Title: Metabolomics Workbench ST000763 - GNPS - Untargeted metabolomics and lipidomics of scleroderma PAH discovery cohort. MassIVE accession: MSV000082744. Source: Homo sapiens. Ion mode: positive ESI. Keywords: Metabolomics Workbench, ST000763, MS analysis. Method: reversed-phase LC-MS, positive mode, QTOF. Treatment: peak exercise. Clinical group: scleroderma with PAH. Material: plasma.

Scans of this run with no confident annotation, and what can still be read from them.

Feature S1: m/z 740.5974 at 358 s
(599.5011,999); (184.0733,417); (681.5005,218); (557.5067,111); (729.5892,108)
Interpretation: Tentative formulas, best first: C43H83NO6P+, score 0.15.

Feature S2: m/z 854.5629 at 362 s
(854.5620,999) "C48H82NNaO8P+ (precursor)"; (795.4947,129) "C45H73NaO8P+ (C3H9N lost)"; (671.4962,94); (184.0721,87) "C9H12O4+•"; (796.5795,21); (627.5518,19);
(837.5604,10); (577.5295,9); (829.5474,8); (782.5689,8)
Interpretation: C48H82NNaO8P+; most likely C48H82NO8P as [M+Na]+. No structure assigned. Likely class: Glycerophospholipids. (p = 0.87)

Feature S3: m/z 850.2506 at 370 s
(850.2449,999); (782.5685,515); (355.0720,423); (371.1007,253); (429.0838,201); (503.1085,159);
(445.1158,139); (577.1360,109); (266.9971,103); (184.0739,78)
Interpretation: Reads as siloxane background ion. This scan alone may not settle the call. (p = 0.93)

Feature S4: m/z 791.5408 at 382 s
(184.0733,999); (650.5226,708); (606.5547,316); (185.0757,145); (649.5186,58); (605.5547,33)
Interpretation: Tentative composition C45H77NO8P+. What was isolated is the M+1 isotope of that ion. (p = 0.75)

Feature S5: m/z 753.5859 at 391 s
(753.5861,999) "C41H83N2NaO6P+ (precursor)"; (694.5139,267) "C38H74NNaO6P+ (C3H9N lost)"; (570.5214,144); (580.5340,33); (742.5781,8)
Interpretation: C41H83N2NaO6P+; most likely C41H83N2O6P as [M+Na]+. No structure assigned. Likely class: Sphingolipids. (p = 0.86)

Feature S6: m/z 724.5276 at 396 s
(724.5248,999) "C41H75NO7P+ (precursor)"; (361.2743,956) "C23H37O3+"; (364.2619,651); (583.5085,387) "C39H67O3+ (C2H8NO4P lost)"; (484.2829,105) "C25H43NO6P+"; (706.5166,60) "C41H73NO6P+ (H2O lost)";
(266.2854,57) "C18H36N+"; (279.2692,52) "C19H35O+"; (203.1802,51) "C15H23+"; (269.2275,42) "C20H29+"
Interpretation: A weak lead: PE O-36:5, C41H74NO7P, [M+H]+. (p = 0.59)

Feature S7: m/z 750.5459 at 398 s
(750.5437,999) "C43H77NO7P+ (precursor)"; (609.5226,370); (387.2901,325) "C25H39O3+"; (364.2617,122); (361.2752,48) "C23H37O3+"; (390.2786,36);
(510.2976,21) "C27H45NO6P+"; (732.5338,12)
Interpretation: Ion formula C43H77NO7P+; adduct and structure open. Likely class: Glycerophospholipids. (p = 1.00)

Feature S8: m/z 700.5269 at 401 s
(700.5264,999) "C39H75NO7P+ (precursor)"; (337.2741,852) "C21H37O3+"; (364.2617,439); (559.5085,264) "C37H67O3+ (C2H8NO4P lost)"; (460.2830,68) "C23H43NO6P+"; (279.2684,36) "C19H35O+";
(266.2850,32); (682.5154,31)
Interpretation: A weak lead: PE O-34:3, C39H74NO7P, [M+H]+. (p = 0.58)

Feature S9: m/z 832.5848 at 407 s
(832.5835,999) "C46H84NNaO8P+ (precursor)"; (773.5084,155) "C43H75NaO8P+ (C3H9N lost)"; (649.5172,148); (810.6003,16); (627.5374,12); (811.6048,8);
(184.0725,8)
Interpretation: C46H84NNaO8P+; most likely C46H84NO8P as [M+Na]+. No structure assigned. Likely class: Glycerophospholipids. (p = 0.80)

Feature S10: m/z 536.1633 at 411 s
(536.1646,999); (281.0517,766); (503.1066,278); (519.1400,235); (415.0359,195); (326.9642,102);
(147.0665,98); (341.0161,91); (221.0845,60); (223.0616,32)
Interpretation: Reads as siloxane background ion. (p = 0.95)

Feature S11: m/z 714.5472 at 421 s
(714.5449,999) "C40H77NO7P+ (precursor)"; (337.2737,359) "C21H37O3+"; (378.2787,219); (573.5284,120); (551.5021,30) "C35H67O4+ (C5H10NO3P lost)"; (460.2778,26);
(293.2884,23); (280.3001,23) "C19H38N+"; (441.3197,17); (551.5262,15)
Interpretation: Tentative composition C40H77NO7P+.

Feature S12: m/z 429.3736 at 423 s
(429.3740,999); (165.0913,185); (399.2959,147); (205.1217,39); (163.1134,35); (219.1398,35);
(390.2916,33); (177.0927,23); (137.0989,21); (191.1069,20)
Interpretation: Not annotated.

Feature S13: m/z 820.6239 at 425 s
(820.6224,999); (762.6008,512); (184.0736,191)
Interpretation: Tentative composition C48H87NO7P+. This scan alone may not settle the call.

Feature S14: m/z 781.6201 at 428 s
(781.6182,999) "C43H87N2NaO6P+ (precursor)"; (722.5453,224) "C40H78NNaO6P+ (C3H9N lost)"; (598.5524,108)
Interpretation: C43H87N2NaO6P+; most likely C43H87N2O6P as [M+Na]+. No structure assigned. Likely class: Sphingolipids. (p = 0.95)

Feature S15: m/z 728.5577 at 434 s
(728.5568,999) "C41H79NO7P+ (precursor)"; (337.2742,919) "C21H37O3+"; (392.2931,587); (587.5409,338) "C39H71O3+ (C2H8NO4P lost)"; (460.2828,83) "C23H43NO6P+"; (307.3003,54) "C21H39O+";
(710.5453,47) "C41H77NO6P+ (H2O lost)"; (294.3154,44) "C20H40N+"; (339.2903,37) "C21H39O3+"
Interpretation: A weak lead: PE O-36:3, C41H78NO7P, [M+H]+. (p = 0.52)

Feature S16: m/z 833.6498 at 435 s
(833.6486,999) "C47H91N2NaO6P+ (precursor)"; (774.5761,220) "C44H82NNaO6P+ (C3H9N lost)"; (650.5839,128)
Interpretation: Probably SM 42:3;O2, C47H91N2O6P, as [M+Na]+. (p = 0.82)

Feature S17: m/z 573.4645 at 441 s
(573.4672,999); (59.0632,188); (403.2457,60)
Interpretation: Ion formula C35H66KO3+; adduct and structure open. This ion alone may not settle the call.

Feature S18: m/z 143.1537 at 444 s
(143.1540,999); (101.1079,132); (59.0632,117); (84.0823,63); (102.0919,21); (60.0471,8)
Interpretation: C8H19N2+; most likely C8H18N2 as [M+H]+. No structure assigned.

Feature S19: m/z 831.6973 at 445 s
(831.6927,999) "C47H96N2O7P+ (precursor)"; (773.6517,448) "C44H90N2O6P+ (C3H6O lost)"; (184.0731,258) "C5H15NO4P+"
Interpretation: Tentative composition C47H96N2O7P+. This ion alone may not settle the call. (p = 0.51)

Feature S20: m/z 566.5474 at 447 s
(548.5398,999) "C36H70NO2+ (H2O lost)"; (236.2380,379) "C16H30N+"; (566.5502,258) "C36H72NO3+ (precursor)"; (264.2694,88) "C18H34N+"; (530.5283,88) "C36H68NO+ (2 H2O lost)"; (254.2485,62) "C16H32NO+";
(518.5275,34); (224.2377,33)
Interpretation: A weak lead: Cer 36:1;O2, C36H71NO3, [M+H]+. (p = 0.63)

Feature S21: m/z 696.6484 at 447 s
(696.6499,999) "C43H86NO5+ (precursor)"; (311.2950,212) "C20H39O2+"; (581.5416,187); (579.5345,17) "C37H71O4+ (C6H15NO lost)"
Interpretation: Tentatively 2-hydroxyethyl-methyl-bis(2-octadecanoyloxyethyl)azanium, CCCCCCCCCCCCCCCCCC(=O)OCC[N+](C)(CCO)CCOC(=O)CCCCCCCCCCCCCCCCC or a related isomer (C43H86NO5, [M]+). (p = 0.51).
Ranked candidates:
  2-hydroxyethyl-methyl-bis(2-octadecanoyloxyethyl)azanium, CCCCCCCCCCCCCCCCCC(=O)OCC[N+](C)(CCO)CCOC(=O)CCCCCCCCCCCCCCCCC as [M]+: 41%
  CCCCCCCCCCCCCCCCCC(=O)OCCN(CCCO)CCOC(=O)CCCCCCCCCCCCCCCCC as [M+H]+: 7%
  something else: 52%

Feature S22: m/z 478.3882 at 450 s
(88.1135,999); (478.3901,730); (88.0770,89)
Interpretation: Tentative composition C29H52NO4+. This scan alone may not settle the call.

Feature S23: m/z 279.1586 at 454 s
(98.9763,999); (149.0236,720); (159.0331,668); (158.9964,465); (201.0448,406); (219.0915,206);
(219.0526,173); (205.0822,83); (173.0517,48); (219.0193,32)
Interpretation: Reads as calcium adduct ion (CaC10H27N2O4+). (p = 0.73)

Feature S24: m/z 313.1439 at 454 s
(149.0224,999) "C8H5O3+ (C11H16O lost)"; (91.0550,756) "C7H7+"; (205.0862,325) "C12H13O3+ (C7H8O lost)"; (296.1794,112); (253.1257,52); (214.1597,36);
(212.1074,35); (88.1157,31)
Interpretation: [M+H]+ of C19H20O4; probably Benzyl butyl phthalate, CCCCOC(=O)c1ccccc1C(=O)OCc1ccccc1 or a near isomer. Likely class: Benzene and substituted derivatives. (p = 0.80).
Ranked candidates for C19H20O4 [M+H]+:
  Benzyl butyl phthalate, CCCCOC(=O)c1ccccc1C(=O)OCc1ccccc1: 44%
  something else: 56%

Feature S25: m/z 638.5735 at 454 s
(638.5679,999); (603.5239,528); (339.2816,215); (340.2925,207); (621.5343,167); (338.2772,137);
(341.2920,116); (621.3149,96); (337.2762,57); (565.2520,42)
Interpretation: Ion formula C39H76NO5+; adduct and structure open.

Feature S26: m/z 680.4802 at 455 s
(663.4523,999) "C42H64O4P+ (NH3 lost)"; (607.3904,337) "C38H56O4P+ (C4H11N lost)"; (551.3271,232) "C34H48O4P+ (C8H19N lost)"; (495.2646,171) "C30H40O4P+ (C12H27N lost)"; (680.4804,150) "C42H67NO4P+ (precursor)"; (439.2013,37)
Interpretation: Likely Tris(2,4-di-tert-butylphenyl)phosphate, CC(C)(C)c1ccc(OP(=O)(Oc2ccc(C(C)(C)C)cc2C(C)(C)C)Oc2ccc(C(C)(C)C)cc2C(C)(C)C)c(C(C)(C)C)c1 (C42H63O4P, [M+NH4]+). Likely class: Organic phosphoric acids and derivatives. (p = 0.73).
Ranked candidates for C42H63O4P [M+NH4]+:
  Tris(2,4-di-tert-butylphenyl)phosphate, CC(C)(C)c1ccc(OP(=O)(Oc2ccc(C(C)(C)C)cc2C(C)(C)C)Oc2ccc(C(C)(C)C)cc2C(C)(C)C)c(C(C)(C)C)c1: 73%
  tris(3,5-ditert-butylphenyl) phosphate, CC(C)(C)c1cc(OP(=O)(Oc2cc(C(C)(C)C)cc(C(C)(C)C)c2)Oc2cc(C(C)(C)C)cc(C(C)(C)C)c2)cc(C(C)(C)C)c1: 4%
  something else: 23%

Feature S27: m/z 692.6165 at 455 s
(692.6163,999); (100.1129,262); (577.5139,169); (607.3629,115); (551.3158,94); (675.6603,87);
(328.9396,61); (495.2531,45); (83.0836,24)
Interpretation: Ion formula C43H82NO5+; adduct and structure open. This scan alone may not settle the call.

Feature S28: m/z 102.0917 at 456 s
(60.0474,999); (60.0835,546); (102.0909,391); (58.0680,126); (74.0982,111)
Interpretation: Tentative composition C5H12NO+.

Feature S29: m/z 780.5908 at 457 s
(780.5906,999) "C45H83NO7P+ (precursor)"; (389.3057,387) "C25H41O3+"; (392.2921,169) "C20H43NO4P+"; (639.5689,125) "C43H75O3+ (C2H8NO4P lost)"; (512.3138,27) "C27H47NO6P+"; (762.5715,16);
(307.2982,13)
Interpretation: A weak lead: PE O-40:5, C45H82NO7P, [M+H]+. (p = 0.52)

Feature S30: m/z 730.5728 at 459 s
(730.5740,999) "C41H81NO7P+ (precursor)"; (339.2897,495) "C21H39O3+"; (392.2914,261) "C20H43NO4P+"; (589.5535,138) "C39H73O3+ (C2H8NO4P lost)"; (462.3019,33); (307.3004,21) "C21H39O+";
(712.5690,20); (294.3168,17)
Interpretation: A weak lead: PE O-36:2, C41H80NO7P, [M+H]+. (p = 0.55)

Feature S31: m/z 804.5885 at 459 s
(804.5898,999) "C47H83NO7P+ (precursor)"; (385.2749,307) "C25H37O3+"; (420.3243,179); (663.5718,89) "C45H75O3+ (C2H8NO4P lost)"; (508.2887,24); (335.3290,15) "C23H43O+";
(786.5830,13) "C47H81NO6P+ (H2O lost)"; (642.6305,13); (184.0732,12); (322.3464,9)
Interpretation: Probably PE O-42:7, C47H82NO7P, as [M+H]+. (p = 0.74)

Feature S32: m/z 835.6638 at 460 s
(835.6650,999) "C47H93N2NaO6P+ (precursor)"; (776.5933,210) "C44H84NNaO6P+ (C3H9N lost)"; (652.6002,111)
Interpretation: [M+Na]+ of SM 42:2;O2, C47H93N2O6P. (p = 0.95)

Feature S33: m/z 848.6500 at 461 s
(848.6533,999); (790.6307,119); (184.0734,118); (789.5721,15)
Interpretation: Tentative composition C50H91NO7P+.

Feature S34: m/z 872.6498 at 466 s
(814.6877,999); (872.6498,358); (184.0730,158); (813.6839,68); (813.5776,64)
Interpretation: Tentative composition C50H92NNaO7P+. Much of the strong signal is not assigned to this ion.
